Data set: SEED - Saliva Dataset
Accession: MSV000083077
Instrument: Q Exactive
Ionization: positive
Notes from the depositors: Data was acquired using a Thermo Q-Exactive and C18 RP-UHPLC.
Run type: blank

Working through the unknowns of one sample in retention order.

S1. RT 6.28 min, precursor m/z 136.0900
54.034 / 37 (C3H4N+ (loss of C4H6N2))
54.947 / 45
68.050 / 34 (C4H6N+ (loss of C3H4N2))
70.942 / 189
95.060 / 136 (C5H7N2+ (loss of C2H3N))
95.086 / 37
96.069 / 73
109.076 / 479 (C6H9N2+ (loss of HCN))
111.968 / 68
119.061 / 41 (C7H7N2+ (loss of NH3))
136.087 / 999 (C7H10N3+ (precursor))
Likely formula C7H9N3 ([M+H]+, ion C7H10N3+).
Ranked candidates for C7H9N3 [M+H]+: 6,7-dihydro-5H-cyclopenta[d]pyrimidin-4-amine, Nc1ncnc2c1CCC2 (11%); N,N-dimethyl-1,3-diazacyclohepta-2,4,6,7-tetraen-5-amine, CN(C)C1=CN=CN=C=C1 (3%); none of these (86%)

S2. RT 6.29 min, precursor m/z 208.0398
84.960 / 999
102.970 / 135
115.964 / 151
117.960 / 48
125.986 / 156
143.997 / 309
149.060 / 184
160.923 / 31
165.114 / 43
Reads as calcium adduct ion (CaC7H10N3O2+).

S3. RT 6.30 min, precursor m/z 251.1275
57.034 / 68 (C3H5O+)
57.071 / 47 (C4H9+)
83.085 / 37
84.960 / 165
85.897 / 40
115.959 / 42
128.082 / 40
133.065 / 999 (C9H9O+)
133.971 / 59
139.076 / 51 (C8H11O2+)
195.138 / 221 (C12H19O2+ (loss of C2O2))
251.127 / 83 (C14H19O4+ (precursor))
Ion formula probably C14H19O4+.
